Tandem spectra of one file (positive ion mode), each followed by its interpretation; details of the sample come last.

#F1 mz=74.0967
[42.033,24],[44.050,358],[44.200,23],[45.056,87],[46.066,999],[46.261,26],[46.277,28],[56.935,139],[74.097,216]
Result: The ion is C4H12N+. May be an in-source fragment. Confidence 0.98.
Annotated peaks: 44.050 C2H6N+ (C2H6 lost); 46.066 C2H8N+ (C2H4 lost); 74.097 precursor

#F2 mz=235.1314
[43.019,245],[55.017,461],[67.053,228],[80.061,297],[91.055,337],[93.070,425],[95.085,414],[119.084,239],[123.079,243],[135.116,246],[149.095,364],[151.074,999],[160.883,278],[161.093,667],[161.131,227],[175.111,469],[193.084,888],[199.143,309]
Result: Best ion formula, uncertain: C14H19O3+. Confidence 0.53.
Annotated peaks: 43.019 C2H3O+ (C12H16O2 lost); 55.017 C3H3O+ (C11H16O2 lost); 67.053 C5H7+ (C9H12O3 lost); 91.055 C7H7+ (C7H12O3 lost); 93.070 C7H9+ (C7H10O3 lost); 95.085 C7H11+ (C7H8O3 lost); 119.084 C9H11+ (C5H8O3 lost); 123.079 C8H11O+ (C6H8O2 lost); 135.116 C10H15+ (C4H4O3 lost); 149.095 C10H13O+ (C4H6O2 lost); 151.074 C9H11O2+ (C5H8O lost); 161.131 C12H17+ (C2H2O3 lost); 175.111 C12H15O+ (C2H4O2 lost); 193.084 C11H13O3+ (C3H6 lost)

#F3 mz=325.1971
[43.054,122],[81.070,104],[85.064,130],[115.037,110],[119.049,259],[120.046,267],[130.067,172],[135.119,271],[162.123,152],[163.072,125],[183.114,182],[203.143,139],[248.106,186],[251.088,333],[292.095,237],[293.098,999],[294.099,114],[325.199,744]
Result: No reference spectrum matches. No confident formula. By mass alone: 81.070 C6H9+, 43.054 C3H7+.

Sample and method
Species: Homo sapiens
Mass spectrometer: 6545 Q-TOF LC/MS
Dataset: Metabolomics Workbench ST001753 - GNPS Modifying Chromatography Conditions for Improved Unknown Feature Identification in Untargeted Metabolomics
Keywords: GNPS
